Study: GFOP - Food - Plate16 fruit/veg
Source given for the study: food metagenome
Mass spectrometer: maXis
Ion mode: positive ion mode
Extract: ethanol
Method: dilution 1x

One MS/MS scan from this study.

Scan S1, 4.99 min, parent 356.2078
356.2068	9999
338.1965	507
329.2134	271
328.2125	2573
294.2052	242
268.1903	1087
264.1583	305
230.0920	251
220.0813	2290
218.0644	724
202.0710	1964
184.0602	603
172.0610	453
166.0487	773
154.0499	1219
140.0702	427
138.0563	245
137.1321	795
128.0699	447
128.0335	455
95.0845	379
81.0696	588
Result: Ion formula probably C18H30NO6+. This scan alone may not settle the call. Confidence 0.68.
Peak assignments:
356.2068: C18H30NO6+ precursor
338.1965: C18H28NO5+ (loss of H2O)
328.2125: C17H30NO5+ (loss of CO)
294.2052: C17H28NO3+ (loss of CH2O3)
268.1903: C15H26NO3+ (loss of C3H4O3)
264.1583: C15H22NO3+ (loss of C3H8O3)
220.0813: C8H14NO6+
202.0710: C8H12NO5+
184.0602: C8H10NO4+
172.0610: C7H10NO4+
154.0499: C7H8NO3+
140.0702: C7H10NO2+
137.1321: C10H17+
128.0699: C6H10NO2+
128.0335: C5H6NO3+
95.0845: C7H11+
81.0696: C6H9+
